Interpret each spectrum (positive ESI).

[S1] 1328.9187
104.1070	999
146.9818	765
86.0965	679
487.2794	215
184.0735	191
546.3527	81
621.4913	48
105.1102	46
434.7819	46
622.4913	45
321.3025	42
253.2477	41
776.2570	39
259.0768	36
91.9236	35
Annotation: By mass alone: 104.1070 C5H14NO+, 86.0965 C5H12N+. Possible markers: 104.1070 (choline). RT = 418 s

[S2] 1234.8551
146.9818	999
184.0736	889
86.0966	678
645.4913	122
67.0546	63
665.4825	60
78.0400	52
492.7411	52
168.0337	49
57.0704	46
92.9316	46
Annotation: By mass alone: 86.0966 C5H12N+, 67.0546 C5H7+. RT = 556 s

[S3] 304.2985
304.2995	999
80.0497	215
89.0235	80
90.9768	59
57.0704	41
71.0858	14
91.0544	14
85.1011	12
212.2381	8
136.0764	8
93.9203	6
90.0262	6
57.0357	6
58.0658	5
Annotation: Likely Cetylpyridinium, CCCCCCCCCCCCCCCC[n+]1ccccc1 or a close isomer (C21H38N, [M]+). Class: Pyridines and derivatives. RT = 434 s.
Assigned peaks: 304.2995 = precursor; 91.0544 = C7H7+; 85.1011 = C6H13+; 80.0497 = C5H6N+; 71.0858 = C5H11+; 57.0704 = C4H9+
Possible structures for C21H38N [M]+ (probability): 0.88 Cetylpyridinium, CCCCCCCCCCCCCCCC[n+]1ccccc1; 0.12 something else

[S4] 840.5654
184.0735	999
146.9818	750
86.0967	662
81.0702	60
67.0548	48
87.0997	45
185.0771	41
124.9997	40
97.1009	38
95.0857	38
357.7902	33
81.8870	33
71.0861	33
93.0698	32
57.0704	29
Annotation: By mass alone: 86.0967 C5H12N+, 81.0702 C6H9+. RT = 438 s
